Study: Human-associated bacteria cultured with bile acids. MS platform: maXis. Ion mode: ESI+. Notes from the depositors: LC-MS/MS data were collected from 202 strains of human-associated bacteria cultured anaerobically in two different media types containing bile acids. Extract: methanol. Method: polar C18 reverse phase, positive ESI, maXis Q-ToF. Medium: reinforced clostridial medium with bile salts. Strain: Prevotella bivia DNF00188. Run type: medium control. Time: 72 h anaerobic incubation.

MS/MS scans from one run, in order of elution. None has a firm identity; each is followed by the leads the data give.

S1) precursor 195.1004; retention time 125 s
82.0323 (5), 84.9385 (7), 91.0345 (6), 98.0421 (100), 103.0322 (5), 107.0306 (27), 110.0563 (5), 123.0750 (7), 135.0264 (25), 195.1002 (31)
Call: Best ion formula, uncertain: C11H15O3+. A better scan would help confirm this. Much of the strong signal is not assigned to this ion.

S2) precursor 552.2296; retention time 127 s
116.0535 (6), 127.0696 (6), 129.0864 (12), 136.0599 (90, C4H10NO4+), 137.0621 (10), 157.0930 (6), 159.0619 (17), 187.0610 (8, C8H11O5+), 203.0904 (100, C9H15O5+), 204.0926 (6)
Call: Best ion formula, uncertain: C23H38NO14+. A better scan would help confirm this.

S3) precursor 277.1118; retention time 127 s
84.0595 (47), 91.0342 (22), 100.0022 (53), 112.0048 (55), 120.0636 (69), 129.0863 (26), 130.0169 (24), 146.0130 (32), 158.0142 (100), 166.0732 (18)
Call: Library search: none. No formula scored well. By mass alone: 100.0022 C3H2NO3+.

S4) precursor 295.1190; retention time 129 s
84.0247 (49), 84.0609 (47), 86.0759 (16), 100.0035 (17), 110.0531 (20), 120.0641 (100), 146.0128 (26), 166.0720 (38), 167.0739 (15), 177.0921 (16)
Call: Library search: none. No formula scored well. By mass alone: 100.0035 C3H2NO3+.

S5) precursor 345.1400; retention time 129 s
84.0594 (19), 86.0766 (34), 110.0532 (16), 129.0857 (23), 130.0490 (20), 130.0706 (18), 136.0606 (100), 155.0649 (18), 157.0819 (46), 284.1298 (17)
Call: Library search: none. No formula scored well. By mass alone: 130.0490 C5H8NO3+.

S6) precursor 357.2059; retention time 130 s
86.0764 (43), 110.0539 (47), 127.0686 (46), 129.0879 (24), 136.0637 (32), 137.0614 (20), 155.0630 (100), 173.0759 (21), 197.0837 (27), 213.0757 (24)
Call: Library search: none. No formula scored well.

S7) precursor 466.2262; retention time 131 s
128.0564 (19), 129.0856 (23), 145.0470 (18, C4H10NaO4+), 171.0639 (28, C7H8N4Na+), 279.1259 (21), 280.0830 (17, C13H14NO6+), 306.6707 (18), 338.1627 (23), 421.1982 (28), 466.2257 (100, precursor)
Call: Ion C19H33N5NaO7+, likely [M+Na]+ of C19H33N5O7; structure open. Another ion of the same compound would help confirm this.

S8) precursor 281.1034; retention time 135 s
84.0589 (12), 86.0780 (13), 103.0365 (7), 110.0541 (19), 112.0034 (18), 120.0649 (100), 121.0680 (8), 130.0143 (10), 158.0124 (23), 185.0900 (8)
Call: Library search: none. No formula scored well.

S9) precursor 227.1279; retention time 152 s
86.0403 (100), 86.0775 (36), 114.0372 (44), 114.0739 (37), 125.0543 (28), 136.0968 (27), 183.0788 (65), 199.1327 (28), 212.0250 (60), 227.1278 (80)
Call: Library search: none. No formula scored well. Mass differences fit CO to 199.1327.

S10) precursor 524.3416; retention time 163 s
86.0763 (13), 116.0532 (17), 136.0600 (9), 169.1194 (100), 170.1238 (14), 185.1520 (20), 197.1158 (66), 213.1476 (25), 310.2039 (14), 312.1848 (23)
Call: Best ion formula, uncertain: C26H46N5O6+. A better scan would help confirm this.

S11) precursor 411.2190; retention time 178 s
84.0253 (34, C4H3FN+), 127.0714 (28), 155.0641 (27), 167.0680 (25, C7H9N3O2+•), 169.1204 (100), 195.0632 (24), 197.1191 (36, C9H14FN4+), 215.1287 (46, C12H15N4+), 272.1533 (21, C16H20N2O2+•), 367.2276 (41, C22H28FN4+ (CO2 lost))
Call: Ion C23H28FN4O2+, likely [M+H]+ of C23H27FN4O2; structure open. A better scan would help confirm this.
Possible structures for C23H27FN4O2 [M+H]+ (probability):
0.37 Famitinib, CCN(CC)CCN1CCc2[nH]c(C=C3C(=O)Nc4ccc(F)cc43)c(C)c2C1=O
0.63 not listed

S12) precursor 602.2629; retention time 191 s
86.0750 (17), 110.0531 (12), 116.0515 (12), 120.0642 (14), 167.0660 (15, C4H11N2O5+), 217.1219 (100, C14H17O2+), 218.1249 (22), 245.1169 (26, C15H17O3+), 257.0872 (12, C9H13N4O5+), 340.1229 (14)
Call: Ion C29H40N5O7S+, likely [M+H]+ of C29H39N5O7S; structure open. A better scan would help confirm this.
Possible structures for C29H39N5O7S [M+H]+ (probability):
0.18 CSCCC(NC(=O)C1CCC(=O)N1)C(=O)N1CCCC1C(=O)NC(Cc1ccccc1)C(=O)N1CCCC1C(=O)O (in silico)
0.82 not listed

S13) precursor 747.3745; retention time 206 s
86.0786 (11), 120.0639 (12), 129.0863 (11), 233.1180 (100, C14H17O3+), 234.1229 (14), 261.1138 (42), 280.1295 (9, C13H18N3O4+), 372.1783 (20), 376.1851 (16), 469.2481 (13, C30H33N2O3+)
Call: Best ion formula, uncertain: C39H51N6O9+. A better scan would help confirm this.

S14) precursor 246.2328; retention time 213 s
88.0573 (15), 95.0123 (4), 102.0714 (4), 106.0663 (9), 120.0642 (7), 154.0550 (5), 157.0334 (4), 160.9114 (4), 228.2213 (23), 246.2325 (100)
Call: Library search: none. No formula scored well. Mass differences fit H2O to 228.2213.

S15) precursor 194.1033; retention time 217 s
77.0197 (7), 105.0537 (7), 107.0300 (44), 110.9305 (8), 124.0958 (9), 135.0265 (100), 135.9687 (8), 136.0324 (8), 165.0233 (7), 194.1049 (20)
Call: Best ion formula, uncertain: C8H12N5O+. A better scan would help confirm this. Much of the strong signal is not assigned to this ion.

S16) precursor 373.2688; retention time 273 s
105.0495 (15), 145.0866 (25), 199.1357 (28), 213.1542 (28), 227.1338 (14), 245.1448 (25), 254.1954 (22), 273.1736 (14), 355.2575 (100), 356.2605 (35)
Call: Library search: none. No formula scored well. Mass differences fit H2O to 355.2575. By mass alone: 145.0866 C7H13O3+.

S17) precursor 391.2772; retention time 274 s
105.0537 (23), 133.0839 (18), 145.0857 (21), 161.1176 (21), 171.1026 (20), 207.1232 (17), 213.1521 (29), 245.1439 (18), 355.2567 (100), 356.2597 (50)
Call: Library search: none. No formula scored well. Mass differences fit 2 H2O to 355.2567. By mass alone: 161.1176 C8H17O3+, 105.0537 C4H9O3+.

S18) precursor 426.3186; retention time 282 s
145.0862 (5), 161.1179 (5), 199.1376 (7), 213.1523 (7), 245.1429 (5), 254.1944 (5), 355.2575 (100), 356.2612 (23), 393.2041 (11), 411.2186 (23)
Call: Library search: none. No formula scored well. By mass alone: 161.1179 C8H17O3+, 145.0862 C7H13O3+.

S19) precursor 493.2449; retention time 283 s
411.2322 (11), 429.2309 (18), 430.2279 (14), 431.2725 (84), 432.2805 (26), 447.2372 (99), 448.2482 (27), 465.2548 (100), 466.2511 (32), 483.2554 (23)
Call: Best ion formula, uncertain: C27H33N4O5+. A better scan would help confirm this.

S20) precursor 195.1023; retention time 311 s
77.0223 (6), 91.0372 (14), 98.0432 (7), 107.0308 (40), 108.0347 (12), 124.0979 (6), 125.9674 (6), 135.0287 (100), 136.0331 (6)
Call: Best ion formula, uncertain: C11H15O3+. A better scan would help confirm this. Much of the strong signal is not assigned to this ion.

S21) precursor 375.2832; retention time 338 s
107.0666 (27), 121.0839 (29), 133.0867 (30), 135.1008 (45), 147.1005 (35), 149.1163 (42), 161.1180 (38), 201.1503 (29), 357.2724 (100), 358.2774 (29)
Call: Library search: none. No formula scored well. Mass differences fit H2O to 357.2724. By mass alone: 161.1180 C8H17O3+, 149.1163 C7H17O3+, 135.1008 C6H15O3+, 133.0867 C6H13O3+. Often a marker: 133.0867 (polyethylene glycol unit); isomers are possible.

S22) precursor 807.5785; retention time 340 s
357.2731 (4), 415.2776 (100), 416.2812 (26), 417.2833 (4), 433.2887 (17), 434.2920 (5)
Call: Composition C48H80NaO8+; not identified further. A better scan would help confirm this. Much of the strong signal is not assigned to this ion.

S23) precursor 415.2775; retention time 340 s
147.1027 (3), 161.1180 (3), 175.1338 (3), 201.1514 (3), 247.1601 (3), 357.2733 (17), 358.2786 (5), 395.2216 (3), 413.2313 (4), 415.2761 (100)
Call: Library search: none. No formula scored well. By mass alone: 161.1180 C8H17O3+.

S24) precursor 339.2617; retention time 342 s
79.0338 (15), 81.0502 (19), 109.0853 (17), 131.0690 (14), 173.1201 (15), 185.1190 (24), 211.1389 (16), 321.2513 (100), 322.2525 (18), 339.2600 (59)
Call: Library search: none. No formula scored well. Mass differences fit H2O to 321.2513.

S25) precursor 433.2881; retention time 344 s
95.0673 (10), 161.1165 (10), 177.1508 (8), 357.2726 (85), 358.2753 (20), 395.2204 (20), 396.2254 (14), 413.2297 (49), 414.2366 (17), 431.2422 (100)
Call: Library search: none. No formula scored well.

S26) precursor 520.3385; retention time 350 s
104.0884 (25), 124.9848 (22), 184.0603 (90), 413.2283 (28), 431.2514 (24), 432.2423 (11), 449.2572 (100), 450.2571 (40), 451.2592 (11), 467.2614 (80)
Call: Best ion formula, uncertain: C26H51NO7P+. A better scan would help confirm this.

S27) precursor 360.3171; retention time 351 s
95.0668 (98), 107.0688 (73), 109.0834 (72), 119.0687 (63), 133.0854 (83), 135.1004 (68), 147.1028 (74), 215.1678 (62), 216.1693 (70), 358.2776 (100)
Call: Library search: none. No formula scored well.

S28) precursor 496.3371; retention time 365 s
86.0778 (10), 90.9574 (17, CO3P+), 104.0879 (23), 129.0823 (8), 157.0674 (18), 158.9515 (16), 184.0594 (100, C8H10NO4+), 185.0606 (11), 226.9412 (16), 437.2555 (14)
Call: Best ion formula, uncertain: C24H51NO7P+. A better scan would help confirm this.

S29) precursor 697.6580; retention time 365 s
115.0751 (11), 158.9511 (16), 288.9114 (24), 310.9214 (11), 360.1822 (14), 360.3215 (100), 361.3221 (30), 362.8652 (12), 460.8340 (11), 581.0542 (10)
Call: Best ion formula, uncertain: C44H86N2NaO2+. A better scan would help confirm this.

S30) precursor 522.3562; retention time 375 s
86.0769 (10), 104.0885 (70), 128.9356 (9), 184.0601 (100, C8H10NO4+), 186.8959 (13), 226.9377 (10), 232.9024 (9), 242.8609 (8), 317.1896 (9), 463.0794 (9)
Call: Composition C26H53NO7P+; not identified further. A better scan would help confirm this.

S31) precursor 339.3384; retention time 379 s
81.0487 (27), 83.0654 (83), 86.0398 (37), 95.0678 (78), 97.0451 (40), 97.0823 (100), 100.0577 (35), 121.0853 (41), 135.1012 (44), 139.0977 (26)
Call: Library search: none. No formula scored well. By mass alone: 139.0977 C6H11N4+, 135.1012 C6H15O3+, 121.0853 C5H13O3+.

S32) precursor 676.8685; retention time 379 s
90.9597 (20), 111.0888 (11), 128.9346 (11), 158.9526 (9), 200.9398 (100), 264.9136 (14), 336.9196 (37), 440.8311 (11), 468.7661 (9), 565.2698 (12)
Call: Reads as inorganic or metal-containing ion.

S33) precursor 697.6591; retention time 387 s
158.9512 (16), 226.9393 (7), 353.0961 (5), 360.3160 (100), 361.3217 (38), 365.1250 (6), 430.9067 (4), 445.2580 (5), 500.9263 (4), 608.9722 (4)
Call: Composition C44H86N2NaO2+; not identified further. A better scan would help confirm this.

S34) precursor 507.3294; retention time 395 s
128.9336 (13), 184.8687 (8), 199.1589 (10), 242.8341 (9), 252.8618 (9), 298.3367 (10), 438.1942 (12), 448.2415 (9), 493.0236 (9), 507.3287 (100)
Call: Best ion formula, uncertain: C29H47O7+. A better scan would help confirm this.
